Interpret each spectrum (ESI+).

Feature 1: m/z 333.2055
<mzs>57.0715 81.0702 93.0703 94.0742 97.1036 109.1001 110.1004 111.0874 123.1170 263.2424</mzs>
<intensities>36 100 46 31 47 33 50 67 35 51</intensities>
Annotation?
Ion C18H30NaO4+, likely [M+Na]+ of C18H30O4; structure open. This ion alone may not settle the call. Retention 6.5 min.
Peak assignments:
123.1170 C9H15+
93.0703 C7H9+
81.0702 C6H9+
57.0715 C4H9+

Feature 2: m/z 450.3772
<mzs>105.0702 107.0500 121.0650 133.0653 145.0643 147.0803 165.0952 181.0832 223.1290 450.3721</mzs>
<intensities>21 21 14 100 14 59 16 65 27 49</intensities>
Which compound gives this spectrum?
Tentative composition C24H52NO6+. This ion alone may not settle the call. Retention 6.6 min.
Peak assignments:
147.0803 C10H11O+
145.0643 C10H9O+
133.0653 C9H9O+
121.0650 C8H9O+
107.0500 C7H7O+
105.0702 C8H9+

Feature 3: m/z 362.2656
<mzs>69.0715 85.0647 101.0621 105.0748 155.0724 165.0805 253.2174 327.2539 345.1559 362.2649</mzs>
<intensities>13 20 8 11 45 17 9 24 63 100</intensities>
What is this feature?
The ion is C20H37NNaO3+. This ion alone may not settle the call. Retention 6.6 min.

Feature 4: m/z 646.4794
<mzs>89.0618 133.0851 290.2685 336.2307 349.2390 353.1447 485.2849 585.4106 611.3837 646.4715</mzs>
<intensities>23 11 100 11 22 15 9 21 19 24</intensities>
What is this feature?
Candidate ion formulas, none certain: C35H69NO7P+ (score 0.45, explains 64%). Retention 6.7 min.

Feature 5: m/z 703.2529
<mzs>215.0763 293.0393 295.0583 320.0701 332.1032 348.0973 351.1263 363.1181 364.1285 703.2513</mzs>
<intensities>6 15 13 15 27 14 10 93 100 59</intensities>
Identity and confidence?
Candidate ion formulas, none certain: C42H39O10+ (score 0.28, explains 95%). Retention 6.7 min.

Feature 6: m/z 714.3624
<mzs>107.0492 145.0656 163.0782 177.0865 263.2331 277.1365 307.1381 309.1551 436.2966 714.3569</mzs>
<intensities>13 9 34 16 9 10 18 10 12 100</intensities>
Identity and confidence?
Not annotated. Retention 6.7 min.

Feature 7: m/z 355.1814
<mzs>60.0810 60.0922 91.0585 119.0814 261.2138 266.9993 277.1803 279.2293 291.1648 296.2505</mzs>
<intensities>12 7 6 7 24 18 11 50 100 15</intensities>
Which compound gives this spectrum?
Precursor loses CH2O2 + H2O to 291.1648. Fragments with one fitting formula: 60.0810 C3H10N+. Retention 6.7 min.

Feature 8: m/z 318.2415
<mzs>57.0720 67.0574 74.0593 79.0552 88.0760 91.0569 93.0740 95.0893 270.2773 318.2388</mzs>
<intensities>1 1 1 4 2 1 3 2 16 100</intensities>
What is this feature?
The ion is C18H33NNaO2+. This ion alone may not settle the call. Retention 6.8 min.

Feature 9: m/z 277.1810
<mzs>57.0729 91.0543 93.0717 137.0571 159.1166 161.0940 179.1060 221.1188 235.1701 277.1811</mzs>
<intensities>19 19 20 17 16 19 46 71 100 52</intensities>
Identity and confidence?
Ion C17H25O3+, likely [M+H]+ of C17H24O3; structure open. This scan alone may not settle the call. Retention 6.8 min.
Peak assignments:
277.1811 precursor
235.1701 C15H23O2+ (loss of C2H2O)
221.1188 C13H17O3+ (loss of C4H8)
179.1060 C11H15O2+ (loss of C6H10O)
159.1166 C12H15+
93.0717 C7H9+
91.0543 C7H7+

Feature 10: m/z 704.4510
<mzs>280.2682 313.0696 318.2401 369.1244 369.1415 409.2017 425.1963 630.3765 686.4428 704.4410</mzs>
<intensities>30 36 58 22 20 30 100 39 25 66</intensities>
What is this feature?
Precursor loses H2O to 686.4428. Candidate ion formulas, none certain: C38H62N3O9+ (score 0.08, explains 87%). Retention 6.8 min.

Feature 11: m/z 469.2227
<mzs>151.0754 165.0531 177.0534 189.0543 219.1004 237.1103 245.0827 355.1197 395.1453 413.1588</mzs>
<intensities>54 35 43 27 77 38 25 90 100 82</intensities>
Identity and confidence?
Tentative composition C27H33O7+. Retention 6.8 min.
Peak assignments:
413.1588 C23H25O7+ (loss of C4H8)
355.1197 C20H19O6+
245.0827 C14H13O4+
237.1103 C13H17O4+
219.1004 C13H15O3+
189.0543 C11H9O3+
177.0534 C10H9O3+
151.0754 C9H11O2+

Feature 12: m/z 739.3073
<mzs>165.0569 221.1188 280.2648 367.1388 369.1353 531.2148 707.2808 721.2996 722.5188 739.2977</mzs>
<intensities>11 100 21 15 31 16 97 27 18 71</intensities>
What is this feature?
Precursor loses H2O to 721.2996, CH4O to 707.2808. Candidate ion formulas, none certain: C38H47N2O13+ (score 0.21, explains 85%). Retention 6.9 min.

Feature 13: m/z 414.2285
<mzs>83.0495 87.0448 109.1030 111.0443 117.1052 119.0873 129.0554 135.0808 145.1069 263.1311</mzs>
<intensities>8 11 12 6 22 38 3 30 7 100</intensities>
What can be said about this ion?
The ion is C24H32NO5+. This scan alone may not settle the call. Retention 6.9 min.
Peak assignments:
135.0808 C9H11O+
119.0873 C9H11+
111.0443 C6H7O2+
109.1030 C8H13+
87.0448 C4H7O2+
83.0495 C5H7O+

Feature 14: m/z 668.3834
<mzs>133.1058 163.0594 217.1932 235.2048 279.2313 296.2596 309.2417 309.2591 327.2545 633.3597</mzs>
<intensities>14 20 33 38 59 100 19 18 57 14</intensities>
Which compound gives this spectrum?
Unassigned. Retention 6.9 min.

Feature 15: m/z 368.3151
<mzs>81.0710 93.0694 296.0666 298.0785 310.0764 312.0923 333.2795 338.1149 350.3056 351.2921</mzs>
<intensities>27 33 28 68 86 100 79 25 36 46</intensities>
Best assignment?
Tentative composition C22H42NO3+. Retention 6.9 min.

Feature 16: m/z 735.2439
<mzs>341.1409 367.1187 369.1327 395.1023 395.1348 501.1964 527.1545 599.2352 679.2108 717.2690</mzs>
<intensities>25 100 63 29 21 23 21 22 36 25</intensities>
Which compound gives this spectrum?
Candidate ion formulas, none certain: C30H43N2O19+ (score 0.10, explains 95%). Retention 6.9 min.

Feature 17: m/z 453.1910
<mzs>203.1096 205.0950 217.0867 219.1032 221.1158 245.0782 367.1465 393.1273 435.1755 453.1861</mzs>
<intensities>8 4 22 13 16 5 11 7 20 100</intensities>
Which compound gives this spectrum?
Unassigned. Retention 6.9 min.

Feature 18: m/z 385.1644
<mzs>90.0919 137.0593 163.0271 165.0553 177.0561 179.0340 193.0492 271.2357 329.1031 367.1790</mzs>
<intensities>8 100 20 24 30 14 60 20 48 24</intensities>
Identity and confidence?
[M+H]+ of C22H24O6; a weak lead is COc1ccc(C2COc3cc(OC)c(CC=C(C)C)c(O)c3C2=O)c(O)c1 or something close to it. Class: Isoflavonoids. Retention 7.0 min.
Peak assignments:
329.1031 C18H17O6+ (loss of C4H8)
193.0492 C10H9O4+
179.0340 C9H7O4+
177.0561 C10H9O3+
165.0553 C9H9O3+
137.0593 C8H9O2+

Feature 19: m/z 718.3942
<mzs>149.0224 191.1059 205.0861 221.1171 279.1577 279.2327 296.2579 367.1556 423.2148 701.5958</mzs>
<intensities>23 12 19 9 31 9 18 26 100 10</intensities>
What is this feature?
Candidate ion formulas, none certain: C42H56NO9+ (score 0.09, explains 87%). Retention 7.0 min.

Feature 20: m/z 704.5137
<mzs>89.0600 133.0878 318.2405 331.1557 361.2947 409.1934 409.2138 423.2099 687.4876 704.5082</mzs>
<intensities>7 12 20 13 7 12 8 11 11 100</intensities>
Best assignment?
Precursor loses NH3 to 687.4876. Fragments with one fitting formula: 89.0600 C4H9O2+. Commonly read as 89.0600 (polyethylene glycol unit), though other structures fit. Retention 7.1 min.

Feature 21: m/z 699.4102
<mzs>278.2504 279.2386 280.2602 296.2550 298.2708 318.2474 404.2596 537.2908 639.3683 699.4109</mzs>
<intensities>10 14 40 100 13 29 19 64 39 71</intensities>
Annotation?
Candidate ion formulas, none certain: C42H53F2N4O3+ (score 0.31, explains 100%). Retention 7.2 min.

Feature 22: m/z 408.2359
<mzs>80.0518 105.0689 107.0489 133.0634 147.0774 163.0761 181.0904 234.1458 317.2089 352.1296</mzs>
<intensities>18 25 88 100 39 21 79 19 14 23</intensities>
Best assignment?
The ion is C22H34NO6+. Retention 7.2 min.
Peak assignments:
317.2089 C20H29O3+ (loss of C2H5NO3)
163.0761 C10H11O2+
107.0489 C7H7O+
105.0689 C8H9+

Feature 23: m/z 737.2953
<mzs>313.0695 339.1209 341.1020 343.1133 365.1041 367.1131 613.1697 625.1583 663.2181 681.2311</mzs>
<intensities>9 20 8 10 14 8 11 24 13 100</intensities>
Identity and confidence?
Precursor loses C4H8 to 681.2311. Candidate ion formulas, none certain: C38H45N2O13+ (score 0.29, explains 92%). Retention 7.2 min.

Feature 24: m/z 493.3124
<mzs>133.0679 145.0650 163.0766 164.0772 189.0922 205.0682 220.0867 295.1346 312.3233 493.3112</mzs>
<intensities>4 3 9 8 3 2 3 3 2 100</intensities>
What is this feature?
The ion is C26H46NaO7+. This ion alone may not settle the call. Retention 7.2 min.

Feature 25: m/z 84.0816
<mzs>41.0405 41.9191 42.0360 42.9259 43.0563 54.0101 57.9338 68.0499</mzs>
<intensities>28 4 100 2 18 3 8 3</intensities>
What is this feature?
The ion is C5H10N+. This scan alone may not settle the call. Much of the strong signal is not assigned to this ion. Retention 7.4 min.

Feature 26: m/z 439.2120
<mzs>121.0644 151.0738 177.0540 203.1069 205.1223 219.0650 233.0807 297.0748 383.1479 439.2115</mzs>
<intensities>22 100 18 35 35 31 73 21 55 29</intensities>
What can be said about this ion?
Ion C26H31O6+, likely [M+H]+ of C26H30O6; structure open. Retention 7.4 min.
Peak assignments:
439.2115 precursor
383.1479 C22H23O6+ (loss of C4H8)
297.0748 C17H13O5+
233.0807 C13H13O4+
219.0650 C12H11O4+
205.1223 C13H17O2+
203.1069 C13H15O2+
177.0540 C10H9O3+
121.0644 C8H9O+

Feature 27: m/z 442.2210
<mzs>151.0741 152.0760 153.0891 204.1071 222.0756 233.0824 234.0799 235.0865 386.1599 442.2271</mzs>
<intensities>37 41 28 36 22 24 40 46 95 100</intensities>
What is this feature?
Tentative composition C25H32NO6+. This ion alone may not settle the call. Retention 7.4 min.
Peak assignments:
442.2271 precursor
386.1599 C21H24NO6+ (loss of C4H8)
233.0824 C13H13O4+
222.0756 C11H12NO4+
151.0741 C9H11O2+

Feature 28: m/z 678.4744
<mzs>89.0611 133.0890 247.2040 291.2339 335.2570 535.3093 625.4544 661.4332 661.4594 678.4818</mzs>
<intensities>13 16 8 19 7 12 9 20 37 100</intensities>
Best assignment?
Tentative composition C35H68NO11+. Class: Phenol ethers. Retention 7.5 min.
Peak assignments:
678.4818 precursor
661.4594 C35H65O11+ (loss of NH3)
625.4544 C32H65O11+ (loss of C3H3N)
535.3093 C26H47O11+
335.2570 C21H35O3+
291.2339 C19H31O2+
247.2040 C17H27O+
89.0611 C4H9O2+

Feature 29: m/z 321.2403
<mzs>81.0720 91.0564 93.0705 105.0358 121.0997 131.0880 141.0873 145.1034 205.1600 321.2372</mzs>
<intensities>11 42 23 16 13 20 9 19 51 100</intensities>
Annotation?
Ion C20H33O3+, likely [M+H]+ of C20H32O3; structure open. Retention 7.5 min.

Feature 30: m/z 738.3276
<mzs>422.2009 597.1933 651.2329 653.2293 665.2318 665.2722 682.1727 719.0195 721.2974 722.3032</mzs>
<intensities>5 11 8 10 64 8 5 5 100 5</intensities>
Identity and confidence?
Precursor loses NH3 to 721.2974. Retention 7.6 min.

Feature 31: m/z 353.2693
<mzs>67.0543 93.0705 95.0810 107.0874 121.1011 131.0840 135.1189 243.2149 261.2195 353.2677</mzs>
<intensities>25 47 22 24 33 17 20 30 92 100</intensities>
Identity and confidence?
Tentatively the lipid MG 18:3 (C21H36O4, [M+H]+). Retention 7.6 min.
Peak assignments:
353.2677 precursor
261.2195 C18H29O+ (loss of C3H8O3)
121.1011 C9H13+
107.0874 C8H11+
93.0705 C7H9+
67.0543 C5H7+

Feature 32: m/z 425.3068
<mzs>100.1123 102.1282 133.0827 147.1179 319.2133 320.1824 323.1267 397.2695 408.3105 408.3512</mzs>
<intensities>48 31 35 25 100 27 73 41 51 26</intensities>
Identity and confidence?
Tentative composition C28H41O3+. This scan alone may not settle the call. Much of the strong signal is not assigned to this ion. Retention 7.7 min.

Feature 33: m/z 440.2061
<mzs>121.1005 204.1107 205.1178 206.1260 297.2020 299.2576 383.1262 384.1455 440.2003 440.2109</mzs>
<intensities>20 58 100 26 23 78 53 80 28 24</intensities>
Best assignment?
Precursor loses C4H8 to 384.1455. Retention 7.7 min.

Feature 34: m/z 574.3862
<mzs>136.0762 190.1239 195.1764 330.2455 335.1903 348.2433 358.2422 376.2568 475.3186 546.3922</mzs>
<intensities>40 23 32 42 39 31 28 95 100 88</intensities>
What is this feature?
Precursor loses CO to 546.3922. Retention 7.9 min.

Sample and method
Source given for the study: unidentified soil organisms
Acquired on: TripleTOF 5600
Study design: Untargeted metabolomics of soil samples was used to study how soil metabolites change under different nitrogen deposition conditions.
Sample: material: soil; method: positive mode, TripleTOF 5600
Project: Nitrogen deposition soil samples
